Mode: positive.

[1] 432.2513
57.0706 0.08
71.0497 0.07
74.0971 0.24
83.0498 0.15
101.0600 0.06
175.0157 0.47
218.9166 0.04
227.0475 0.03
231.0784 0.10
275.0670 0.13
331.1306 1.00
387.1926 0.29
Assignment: By mass alone: 101.0600 C5H9O2+, 83.0498 C5H7O+, 74.0971 C4H12N+, 71.0497 C4H7O+. Elutes at 9.1 min.

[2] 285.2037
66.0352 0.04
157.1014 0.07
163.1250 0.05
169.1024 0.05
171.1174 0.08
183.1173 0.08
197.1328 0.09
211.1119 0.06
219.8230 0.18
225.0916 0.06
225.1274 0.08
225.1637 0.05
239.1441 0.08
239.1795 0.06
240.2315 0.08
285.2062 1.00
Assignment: Unassigned. Elutes at 8.8 min.

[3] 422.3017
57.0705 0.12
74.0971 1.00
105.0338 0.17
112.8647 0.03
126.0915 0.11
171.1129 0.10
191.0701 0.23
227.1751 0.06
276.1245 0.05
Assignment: Tentative formulas, best first: C23H40N3O4+ (score 0.89, explains 81%). Top candidate: [M+H]+ of C23H39N3O4. Assuming C23H40N3O4+: main product ions: 191.0701 C11H11O3+, 171.1129 C8H15N2O2+, 126.0915 C7H12NO+, 105.0338 C7H5O+, 74.0971 C4H12N+, 57.0705 C4H9+. Elutes at 8.9 min.

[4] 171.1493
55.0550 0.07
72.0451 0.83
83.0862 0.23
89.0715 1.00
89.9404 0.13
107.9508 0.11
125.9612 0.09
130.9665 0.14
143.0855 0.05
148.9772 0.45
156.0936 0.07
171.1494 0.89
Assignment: Likely formula C9H18N2O ([M+H]+, ion C9H19N2O+). Elutes at 8.9 min.
Candidates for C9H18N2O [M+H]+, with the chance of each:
- 49% 3-Cyclohexyl-1,1-dimethylurea, CN(C)C(=O)NC1CCCCC1
- 51% other
Annotated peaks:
- 171.1494 = C9H19N2O+ (precursor)
- 89.0715 = C3H9N2O+ (C6H10 lost)
- 83.0862 = C6H11+ (C3H8N2O lost)
- 72.0451 = C3H6NO+ (C6H13N lost)
- 55.0550 = C4H7+

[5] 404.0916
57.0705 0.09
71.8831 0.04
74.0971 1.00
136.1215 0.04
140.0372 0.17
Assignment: Tentative formulas, best first: C18H18N3O6S+ (score 0.67, explains 81%). Top candidate: [M+H]+ of C18H17N3O6S. By mass alone: 74.0971 C4H12N+, 57.0705 C4H9+. Elutes at 8.7 min.

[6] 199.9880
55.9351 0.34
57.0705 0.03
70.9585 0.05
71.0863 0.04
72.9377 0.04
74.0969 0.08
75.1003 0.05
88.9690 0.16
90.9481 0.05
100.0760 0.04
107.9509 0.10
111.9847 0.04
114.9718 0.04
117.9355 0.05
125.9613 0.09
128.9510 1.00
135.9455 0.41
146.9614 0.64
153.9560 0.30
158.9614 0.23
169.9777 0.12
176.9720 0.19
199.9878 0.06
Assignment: Likely inorganic or metal-containing ion. Elutes at 8.9 min.

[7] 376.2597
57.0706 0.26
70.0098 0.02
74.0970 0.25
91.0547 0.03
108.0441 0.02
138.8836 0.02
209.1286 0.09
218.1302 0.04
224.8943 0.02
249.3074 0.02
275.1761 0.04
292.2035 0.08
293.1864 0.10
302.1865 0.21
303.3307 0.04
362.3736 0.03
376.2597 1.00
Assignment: [M+H]+ of C21H33N3O3; best candidate, uncertain: CC(C)(C)C(=O)Nc1cc(NC(=O)C(C)(C)C)cc(NC(=O)C(C)(C)C)c1. Likely class: Benzene and substituted derivatives. Elutes at 9.0 min.
Candidates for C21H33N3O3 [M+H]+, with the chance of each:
- 51% CC(C)(C)C(=O)Nc1cc(NC(=O)C(C)(C)C)cc(NC(=O)C(C)(C)C)c1
- 9% N-[3,5-bis(2-methylbutanoylamino)phenyl]-2-methylbutanamide, CCC(C)C(=O)Nc1cc(NC(=O)C(C)CC)cc(NC(=O)C(C)CC)c1
- 40% other
Annotated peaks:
- 376.2597 = C21H34N3O3+ (precursor)
- 302.1865 = C17H24N3O2+ (C4H10O lost)
- 293.1864 = C16H25N2O3+ (C5H9N lost)
- 292.2035 = C16H26N3O2+ (C5H8O lost)
- 275.1761 = C16H23N2O2+
- 218.1302 = C12H16N3O+
- 209.1286 = C11H17N2O2+
- 108.0441 = C6H6NO+
- 91.0547 = C7H7+
- 74.0970 = C4H12N+
- 57.0706 = C4H9+

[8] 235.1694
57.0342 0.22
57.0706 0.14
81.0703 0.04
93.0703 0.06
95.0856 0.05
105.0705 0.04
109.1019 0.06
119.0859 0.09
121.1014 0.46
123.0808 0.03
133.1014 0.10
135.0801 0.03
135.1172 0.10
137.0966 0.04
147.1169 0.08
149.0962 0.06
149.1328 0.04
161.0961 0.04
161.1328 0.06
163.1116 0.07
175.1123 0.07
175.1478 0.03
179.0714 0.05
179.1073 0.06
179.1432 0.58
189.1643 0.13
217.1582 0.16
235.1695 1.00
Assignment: Likely formula C15H22O2 ([M+H]+, ion C15H23O2+). Elutes at 8.8 min.
Annotated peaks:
- 235.1695 = C15H23O2+ (precursor)
- 189.1643 = C14H21+ (CH2O2 lost)
- 179.1432 = C12H19O+ (C3H4O lost)
- 179.1073 = C11H15O2+ (C4H8 lost)
- 175.1478 = C13H19+ (C2H4O2 lost)
- 175.1123 = C12H15O+ (C3H8O lost)
- 163.1116 = C11H15O+ (C4H8O lost)
- 161.1328 = C12H17+ (C3H6O2 lost)
- 161.0961 = C11H13O+ (C4H10O lost)
- 149.1328 = C11H17+ (C4H6O2 lost)
- 149.0962 = C10H13O+ (C5H10O lost)
- 147.1169 = C11H15+ (C4H8O2 lost)
- 137.0966 = C9H13O+ (C6H10O lost)
- 135.1172 = C10H15+
- 135.0801 = C9H11O+
- 133.1014 = C10H13+
- 123.0808 = C8H11O+
- 121.1014 = C9H13+
- 119.0859 = C9H11+
- 109.1019 = C8H13+
- 105.0705 = C8H9+
- 95.0856 = C7H11+
- 93.0703 = C7H9+
- 81.0703 = C6H9+
- 57.0706 = C4H9+
- 57.0342 = C3H5O+

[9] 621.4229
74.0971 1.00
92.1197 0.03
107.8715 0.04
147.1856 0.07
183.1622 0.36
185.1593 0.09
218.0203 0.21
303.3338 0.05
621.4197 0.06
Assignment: Tentative formulas, best first: C33H57N4O7+ (score 0.09, explains 64%). By mass alone: 74.0971 C4H12N+. Elutes at 9.1 min.

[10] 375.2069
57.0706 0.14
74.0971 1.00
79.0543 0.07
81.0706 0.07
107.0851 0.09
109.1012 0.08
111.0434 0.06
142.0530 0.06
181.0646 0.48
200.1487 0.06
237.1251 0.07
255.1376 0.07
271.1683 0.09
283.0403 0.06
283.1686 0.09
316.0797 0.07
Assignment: By mass alone: 109.1012 C8H13+, 81.0706 C6H9+, 79.0543 C6H7+, 74.0971 C4H12N+. Elutes at 8.8 min.

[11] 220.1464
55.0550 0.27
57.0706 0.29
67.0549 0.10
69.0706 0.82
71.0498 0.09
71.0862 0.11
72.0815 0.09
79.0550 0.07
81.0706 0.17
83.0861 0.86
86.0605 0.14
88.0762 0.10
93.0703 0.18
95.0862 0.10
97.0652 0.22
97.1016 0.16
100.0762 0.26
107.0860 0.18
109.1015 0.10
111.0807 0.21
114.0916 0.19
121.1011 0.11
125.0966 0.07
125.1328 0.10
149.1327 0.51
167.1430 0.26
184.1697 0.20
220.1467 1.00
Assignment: Tentatively 11-chloroundecanamide, NC(=O)CCCCCCCCCCCl or a related isomer (C11H22ClNO, [M+H]+). A better scan would help confirm this. Elutes at 8.7 min.
Candidates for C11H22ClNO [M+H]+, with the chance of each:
- 51% 11-chloroundecanamide, NC(=O)CCCCCCCCCCCl
- 49% other
Annotated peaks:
- 220.1467 = C11H23ClNO+ (precursor)
- 184.1697 = C11H22NO+ (HCl lost)
- 125.1328 = C9H17+ (C2H6ClNO lost)
- 114.0916 = C6H12NO+
- 111.0807 = C7H11O+
- 109.1015 = C8H13+
- 107.0860 = C8H11+
- 100.0762 = C5H10NO+
- 97.1016 = C7H13+
- 97.0652 = C6H9O+
- 95.0862 = C7H11+
- 93.0703 = C7H9+
- 88.0762 = C4H10NO+
- 86.0605 = C4H8NO+
- 83.0861 = C6H11+
- 81.0706 = C6H9+
- 79.0550 = C6H7+
- 72.0815 = C4H10N+
- 71.0862 = C5H11+
- 71.0498 = C4H7O+
- 69.0706 = C5H9+
- 67.0549 = C5H7+
- 57.0706 = C4H9+
- 55.0550 = C4H7+

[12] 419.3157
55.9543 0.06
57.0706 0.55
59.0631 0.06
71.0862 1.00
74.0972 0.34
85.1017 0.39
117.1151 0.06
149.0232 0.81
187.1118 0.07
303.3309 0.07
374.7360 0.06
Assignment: Likely formula C26H42O4 ([M+H]+, ion C26H43O4+). Elutes at 9.0 min.
Candidates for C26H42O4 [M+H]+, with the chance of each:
- 30% Diisononyl phthalate, CC(C)CCCCCCOC(=O)c1ccccc1C(=O)OCCCCCCC(C)C
- 5% Bis(3,5,5-trimethylhexyl) phthalate, CC(CCOC(=O)c1ccccc1C(=O)OCCC(C)CC(C)(C)C)CC(C)(C)C
- 3% bis(2,4-dimethylheptyl) benzene-1,2-dicarboxylate, CCCC(C)CC(C)COC(=O)c1ccccc1C(=O)OCC(C)CC(C)CCC
- 62% other
Annotated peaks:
- 187.1118 = C13H15O+
- 149.0232 = C8H5O3+
- 85.1017 = C6H13+
- 71.0862 = C5H11+
- 57.0706 = C4H9+

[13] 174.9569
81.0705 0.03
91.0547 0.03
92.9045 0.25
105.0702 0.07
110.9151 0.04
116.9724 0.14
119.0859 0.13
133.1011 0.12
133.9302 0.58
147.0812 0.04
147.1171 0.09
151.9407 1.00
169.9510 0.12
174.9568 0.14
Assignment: Likely inorganic or metal-containing ion. Elutes at 9.0 min.

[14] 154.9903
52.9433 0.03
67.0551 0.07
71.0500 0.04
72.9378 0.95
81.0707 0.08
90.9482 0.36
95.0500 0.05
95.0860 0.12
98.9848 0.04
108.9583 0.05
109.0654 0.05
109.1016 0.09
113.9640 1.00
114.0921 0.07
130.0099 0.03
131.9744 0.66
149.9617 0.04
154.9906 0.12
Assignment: Likely inorganic or metal-containing ion. Elutes at 9.1 min.

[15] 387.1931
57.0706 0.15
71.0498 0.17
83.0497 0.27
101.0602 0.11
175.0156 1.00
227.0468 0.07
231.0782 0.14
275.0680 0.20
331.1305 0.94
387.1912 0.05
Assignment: Ion formula probably C21H27N2O5+. Elutes at 9.1 min.
Annotated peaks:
- 387.1912 = C21H27N2O5+ (precursor)
- 331.1305 = C17H19N2O5+ (C4H8 lost)
- 275.0680 = C13H11N2O5+
- 227.0468 = C12H7N2O3+
- 101.0602 = C5H9O2+
- 83.0497 = C5H7O+
- 71.0498 = C4H7O+
- 57.0706 = C4H9+

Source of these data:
Source given for the study: environmental samples
Mass spectrometer: Q Exactive HF
Preparation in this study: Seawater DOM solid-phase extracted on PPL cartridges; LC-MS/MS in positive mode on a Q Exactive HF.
Material: seawater dissolved organic matter
Method: LC-MS/MS positive mode, Q Exactive HF
Extract: PPL solid-phase extraction
Setting: ocean cast 43
Data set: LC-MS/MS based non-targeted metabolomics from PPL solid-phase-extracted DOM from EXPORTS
Tags: DOM, LC-MS/MS
Accession: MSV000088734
